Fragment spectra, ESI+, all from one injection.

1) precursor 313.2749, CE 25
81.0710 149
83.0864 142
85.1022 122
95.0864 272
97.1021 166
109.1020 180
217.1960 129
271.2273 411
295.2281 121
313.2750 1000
Composition C19H37O3+; not identified further. Observed at 20.2 min.
Peaks: 81.0710 C6H9+; 83.0864 C6H11+; 85.1022 C6H13+; 95.0864 C7H11+; 97.1021 C7H13+; 109.1020 C8H13+; 217.1960 C16H25+ loss of C3H12O3; 313.2750 precursor

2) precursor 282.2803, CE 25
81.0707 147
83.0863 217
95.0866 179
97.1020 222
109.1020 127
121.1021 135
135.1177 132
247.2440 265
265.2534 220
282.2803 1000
Composition C18H36NO+; not identified further. Class: Fatty Acyls. Observed at 20.2 min.
Peaks: 81.0707 C6H9+; 83.0863 C6H11+; 95.0866 C7H11+; 97.1020 C7H13+; 109.1020 C8H13+; 135.1177 C10H15+; 247.2440 C18H31+ loss of H2O + NH3; 282.2803 precursor

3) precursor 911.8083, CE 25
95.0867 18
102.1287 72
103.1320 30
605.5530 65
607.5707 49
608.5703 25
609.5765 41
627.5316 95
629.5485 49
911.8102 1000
Ion formula probably C57H108NaO6+. This scan alone may not settle the call. Observed at 20.2 min.

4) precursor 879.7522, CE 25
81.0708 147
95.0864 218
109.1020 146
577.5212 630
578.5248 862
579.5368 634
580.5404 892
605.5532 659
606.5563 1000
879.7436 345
Small ions: 109.1020 C8H13+, 95.0864 C7H11+, 81.0708 C6H9+. The spectrum may be mixed. Observed at 20.3 min.

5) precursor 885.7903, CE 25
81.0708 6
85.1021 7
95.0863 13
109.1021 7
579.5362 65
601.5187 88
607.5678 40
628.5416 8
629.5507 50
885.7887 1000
Small ions: 109.1021 C8H13+, 95.0863 C7H11+, 85.1021 C6H13+, 81.0708 C6H9+. Observed at 20.3 min.

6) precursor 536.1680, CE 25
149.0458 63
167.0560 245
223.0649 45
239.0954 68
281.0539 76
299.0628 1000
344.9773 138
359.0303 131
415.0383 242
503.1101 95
Likely siloxane background ion. Observed at 20.3 min.

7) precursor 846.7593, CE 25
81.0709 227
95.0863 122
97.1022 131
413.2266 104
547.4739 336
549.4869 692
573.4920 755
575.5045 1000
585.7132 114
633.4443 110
Ion formula probably C53H100NO6+. This spectrum alone may not be enough to confirm it. Observed at 20.4 min.

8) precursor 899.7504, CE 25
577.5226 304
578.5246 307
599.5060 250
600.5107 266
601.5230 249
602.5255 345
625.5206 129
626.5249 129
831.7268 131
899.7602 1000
Unknown. Observed at 20.4 min.

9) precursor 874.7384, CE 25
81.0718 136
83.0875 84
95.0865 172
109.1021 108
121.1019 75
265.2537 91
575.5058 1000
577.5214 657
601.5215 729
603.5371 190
Small ions: 109.1021 C8H13+, 95.0865 C7H11+. The spectrum may be mixed. Observed at 20.4 min.

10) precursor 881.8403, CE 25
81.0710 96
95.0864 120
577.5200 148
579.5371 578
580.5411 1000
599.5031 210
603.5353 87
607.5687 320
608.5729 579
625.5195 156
Ion formula probably C55H110NO6+. What was isolated is the M+1 isotope of that ion. Observed at 20.4 min.

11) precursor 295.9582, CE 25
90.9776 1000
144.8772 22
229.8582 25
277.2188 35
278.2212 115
Likely inorganic or metal-containing ion. Observed at 20.4 min.

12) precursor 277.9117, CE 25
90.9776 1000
Likely inorganic or metal-containing ion. This scan alone may not settle the call. Observed at 20.5 min.

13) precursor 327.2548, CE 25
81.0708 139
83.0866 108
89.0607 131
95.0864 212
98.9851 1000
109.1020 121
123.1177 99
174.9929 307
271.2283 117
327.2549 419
Composition C19H35O4+; not identified further. This scan alone may not settle the call. The spectrum may be mixed. Observed at 20.5 min.

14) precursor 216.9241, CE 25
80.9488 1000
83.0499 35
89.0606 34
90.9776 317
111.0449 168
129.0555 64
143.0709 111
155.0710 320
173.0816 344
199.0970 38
Probably not a sample metabolite as such: salt cluster ion, C2H2O4ClNa4+. The spectrum may be mixed. Observed at 20.5 min.

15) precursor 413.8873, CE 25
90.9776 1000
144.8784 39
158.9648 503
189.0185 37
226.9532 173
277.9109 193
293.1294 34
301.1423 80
Likely inorganic or metal-containing ion. Observed at 20.5 min.

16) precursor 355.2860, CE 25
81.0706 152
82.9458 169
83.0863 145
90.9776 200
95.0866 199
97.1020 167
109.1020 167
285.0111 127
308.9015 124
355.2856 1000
Ion formula probably C21H39O4+. Observed at 20.5 min.
Peaks: 81.0706 C6H9+; 83.0863 C6H11+; 95.0866 C7H11+; 97.1020 C7H13+; 109.1020 C8H13+; 355.2856 precursor

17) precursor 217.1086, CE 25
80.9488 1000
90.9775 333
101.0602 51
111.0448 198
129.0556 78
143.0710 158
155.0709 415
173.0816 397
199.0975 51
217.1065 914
Small ions: 129.0556 C6H9O3+, 111.0448 C6H7O2+, 101.0602 C5H9O2+. The spectrum may be mixed. Observed at 20.5 min.

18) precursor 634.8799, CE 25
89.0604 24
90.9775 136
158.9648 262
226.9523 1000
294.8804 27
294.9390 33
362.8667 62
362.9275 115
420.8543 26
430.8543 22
Likely inorganic or metal-containing ion. Observed at 20.6 min.

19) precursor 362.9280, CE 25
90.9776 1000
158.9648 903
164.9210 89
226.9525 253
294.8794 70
Probably not a sample metabolite as such: salt cluster ion, C5H5O10Na6+. Observed at 20.6 min.

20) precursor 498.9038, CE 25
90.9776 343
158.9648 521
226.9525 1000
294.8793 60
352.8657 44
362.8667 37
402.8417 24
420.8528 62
Probably not a sample metabolite as such: salt cluster ion, C7H3O10F6Na6+. Observed at 20.6 min.

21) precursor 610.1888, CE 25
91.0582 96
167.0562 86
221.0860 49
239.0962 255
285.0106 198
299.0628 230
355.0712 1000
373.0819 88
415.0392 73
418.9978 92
Likely siloxane background ion. Observed at 20.6 min.

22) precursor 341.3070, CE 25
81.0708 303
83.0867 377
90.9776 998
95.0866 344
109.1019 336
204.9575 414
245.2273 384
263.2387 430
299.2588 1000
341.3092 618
Ion C21H41O3+, likely [M+H]+ of C21H40O3; structure open. Observed at 20.6 min.

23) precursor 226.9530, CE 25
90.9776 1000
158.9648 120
Probably not a sample metabolite as such: salt cluster ion, C3HO4F3Na3+. Observed at 20.6 min.

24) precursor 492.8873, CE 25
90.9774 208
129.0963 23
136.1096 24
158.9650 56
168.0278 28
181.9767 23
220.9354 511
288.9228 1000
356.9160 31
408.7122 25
Likely inorganic or metal-containing ion. Observed at 20.6 min.

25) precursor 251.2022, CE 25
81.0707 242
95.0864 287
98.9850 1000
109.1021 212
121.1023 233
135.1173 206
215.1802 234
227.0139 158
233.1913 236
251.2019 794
Composition C16H27O2+; not identified further. Observed at 20.6 min.
Peaks: 81.0707 C6H9+; 95.0864 C7H11+; 109.1021 C8H13+; 135.1173 C10H15+; 233.1913 C16H25O+ loss of H2O; 251.2019 precursor

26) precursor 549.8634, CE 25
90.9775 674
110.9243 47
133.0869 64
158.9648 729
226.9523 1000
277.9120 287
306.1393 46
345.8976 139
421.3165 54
Likely inorganic or metal-containing ion. Observed at 20.6 min.

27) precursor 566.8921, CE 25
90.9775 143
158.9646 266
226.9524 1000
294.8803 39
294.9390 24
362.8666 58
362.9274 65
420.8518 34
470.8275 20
Likely inorganic or metal-containing ion. Observed at 20.6 min.

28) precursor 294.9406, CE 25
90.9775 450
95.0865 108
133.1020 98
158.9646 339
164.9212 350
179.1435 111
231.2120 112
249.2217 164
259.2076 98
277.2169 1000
No annotation. The spectrum may be mixed. Observed at 20.6 min.

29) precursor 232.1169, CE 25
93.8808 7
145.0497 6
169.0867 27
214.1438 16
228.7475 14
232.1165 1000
Ion formula probably C8H19NNaO5+. This ion alone may not settle the call. Observed at 20.6 min.

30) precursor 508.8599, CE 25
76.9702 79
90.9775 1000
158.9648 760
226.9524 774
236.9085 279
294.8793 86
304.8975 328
Likely inorganic or metal-containing ion. Observed at 20.7 min.

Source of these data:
Source: Mus musculus
MS platform: Thermo Q Exactive Plus Orbitrap
Study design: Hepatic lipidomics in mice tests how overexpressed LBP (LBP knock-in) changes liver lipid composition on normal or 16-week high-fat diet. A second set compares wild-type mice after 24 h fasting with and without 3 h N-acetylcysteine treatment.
Genotype: LBP overexpression knock-in (LBP KI/KI)
Time: 16 weeks
Method: positive mode, reversed phase C18
Treatment: high-fat diet
Material: liver
Study: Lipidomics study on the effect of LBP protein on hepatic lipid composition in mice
